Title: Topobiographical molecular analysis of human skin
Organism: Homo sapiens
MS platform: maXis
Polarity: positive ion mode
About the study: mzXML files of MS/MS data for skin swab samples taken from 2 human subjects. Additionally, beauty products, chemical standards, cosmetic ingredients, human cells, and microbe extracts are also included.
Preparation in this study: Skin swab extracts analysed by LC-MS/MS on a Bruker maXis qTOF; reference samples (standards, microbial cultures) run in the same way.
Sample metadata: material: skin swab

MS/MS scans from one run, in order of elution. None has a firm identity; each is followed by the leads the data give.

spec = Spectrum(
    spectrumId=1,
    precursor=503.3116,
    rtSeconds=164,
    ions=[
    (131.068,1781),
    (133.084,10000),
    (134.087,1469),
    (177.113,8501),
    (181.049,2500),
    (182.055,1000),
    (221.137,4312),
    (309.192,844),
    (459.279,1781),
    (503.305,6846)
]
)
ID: [M+H]+ of C22H46O12, probably undecaethylene glycol, OCCOCCOCCOCCOCCOCCOCCOCCOCCOCCOCCO. Class: Organooxygen compounds.
Peak assignments: 503.305 precursor; 459.279 C20H43O11+ (C2H4O lost); 309.192 C14H29O7+ (*CCOCCOCCOCCOCCOCCOCCO); 221.137 C10H21O5+ (*CCOCCOCCOCCOCCO); 181.049 C9H9O4+; 177.113 C8H17O4+ (*CCOCCOCCOCCO); 133.084 C6H13O3+ (*CCOCCOCCO); 131.068 C6H11O3+
Ranked candidates for C22H46O12 [M+H]+: undecaethylene glycol, OCCOCCOCCOCCOCCOCCOCCOCCOCCOCCOCCO 0.82; none of these 0.18

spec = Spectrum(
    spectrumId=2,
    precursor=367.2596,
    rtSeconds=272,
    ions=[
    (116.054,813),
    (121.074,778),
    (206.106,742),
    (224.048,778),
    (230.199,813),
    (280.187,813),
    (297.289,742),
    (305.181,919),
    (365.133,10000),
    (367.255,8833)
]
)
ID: Ion formula probably C18H36N2NaO4+. This ion alone may not settle the call.

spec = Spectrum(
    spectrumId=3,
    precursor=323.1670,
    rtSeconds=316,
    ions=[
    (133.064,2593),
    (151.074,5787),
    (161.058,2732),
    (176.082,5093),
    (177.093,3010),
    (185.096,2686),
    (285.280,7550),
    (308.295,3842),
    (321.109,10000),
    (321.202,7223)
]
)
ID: Ion formula probably C21H23O3+. A better scan would help confirm this.

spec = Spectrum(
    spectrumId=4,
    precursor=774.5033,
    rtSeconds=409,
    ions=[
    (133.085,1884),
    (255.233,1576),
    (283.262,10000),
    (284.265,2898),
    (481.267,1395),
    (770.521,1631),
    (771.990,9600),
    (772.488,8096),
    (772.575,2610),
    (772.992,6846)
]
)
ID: Ion formula probably C40H72NO13+.

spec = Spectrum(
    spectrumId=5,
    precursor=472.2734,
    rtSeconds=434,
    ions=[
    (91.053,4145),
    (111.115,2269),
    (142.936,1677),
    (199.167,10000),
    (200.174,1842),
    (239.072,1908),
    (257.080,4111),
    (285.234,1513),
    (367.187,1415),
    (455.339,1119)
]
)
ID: Ion formula probably C27H38NO6+.
Peak assignments: 367.187 C23H27O4+ (C4H11NO2 lost); 257.080 C15H13O4+; 199.167 C12H23O2+; 111.115 C8H15+; 91.053 C7H7+
Ranked candidates for C27H34O6 [M+NH4]+: CC(C)C(=O)OCC(C)(C)C(OC(=O)c1ccccc1C(=O)OCc1ccccc1)C(C)C 0.48; none of these 0.52

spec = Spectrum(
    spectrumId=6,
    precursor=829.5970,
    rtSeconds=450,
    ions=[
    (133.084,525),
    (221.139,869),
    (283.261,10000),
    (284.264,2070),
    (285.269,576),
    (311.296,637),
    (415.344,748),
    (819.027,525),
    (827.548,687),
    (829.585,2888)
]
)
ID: Ion formula probably C46H86O10P+. This ion alone may not settle the call.
Peak assignments: 829.585 precursor; 311.296 C20H39O2+; 283.261 C18H35O2+

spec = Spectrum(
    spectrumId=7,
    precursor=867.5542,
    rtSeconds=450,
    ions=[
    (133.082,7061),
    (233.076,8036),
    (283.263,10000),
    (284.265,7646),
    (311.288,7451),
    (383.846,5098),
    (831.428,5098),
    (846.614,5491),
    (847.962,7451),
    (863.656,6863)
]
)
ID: Ion formula probably C46H85KO10P+. This ion alone may not settle the call.

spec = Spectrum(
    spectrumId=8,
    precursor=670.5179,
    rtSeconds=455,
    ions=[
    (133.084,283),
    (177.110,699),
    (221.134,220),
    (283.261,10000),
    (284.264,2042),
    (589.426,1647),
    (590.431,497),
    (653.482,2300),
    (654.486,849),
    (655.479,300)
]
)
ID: Tentatively CCCCCCCCCCCCCCCC(=O)OCCOCCOCCOCCOCCOCCOCCOCCOCCO or a related isomer (C34H68O11, [M+NH4]+). Class: Fatty Acyls.
Peak assignments: 653.482 C34H69O11+ (NH3 lost); 589.426 C32H61O9+ (C2H11NO2 lost); 283.261 C18H35O2+; 177.110 C8H17O4+
Ranked candidates for C34H68O11 [M+NH4]+: CCCCCCCCCCCCCCCC(=O)OCCOCCOCCOCCOCCOCCOCCOCCOCCO 0.68; none of these 0.32

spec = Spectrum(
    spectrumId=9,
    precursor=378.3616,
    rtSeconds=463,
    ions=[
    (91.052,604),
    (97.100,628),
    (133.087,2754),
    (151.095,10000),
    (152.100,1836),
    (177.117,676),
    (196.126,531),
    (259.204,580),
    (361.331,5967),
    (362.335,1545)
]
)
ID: Tentatively 2-[2-(2-pentadecoxyethoxy)ethoxy]ethanol, CCCCCCCCCCCCCCCOCCOCCOCCO or a related isomer (C21H44O4, [M+NH4]+).
Peak assignments: 361.331 C21H45O4+ (NH3 lost); 151.095 C6H15O4+; 97.100 C7H13+
Ranked candidates for C21H44O4 [M+NH4]+: 2-[2-(2-pentadecoxyethoxy)ethoxy]ethanol, CCCCCCCCCCCCCCCOCCOCCOCCO 0.59; none of these 0.41

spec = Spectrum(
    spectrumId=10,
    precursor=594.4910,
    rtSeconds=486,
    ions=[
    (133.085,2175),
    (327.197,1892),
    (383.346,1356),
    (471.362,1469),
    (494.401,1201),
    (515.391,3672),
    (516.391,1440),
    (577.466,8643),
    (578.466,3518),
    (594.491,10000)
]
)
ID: Ion formula probably C32H68NO8+. A better scan would help confirm this.
Peak assignments: 594.491 precursor; 578.466 C31H64NO8+ (CH4 lost); 577.466 C32H65O8+ (NH3 lost); 494.401 C26H56NO7+ (C6H12O lost); 327.197 C14H31O8+
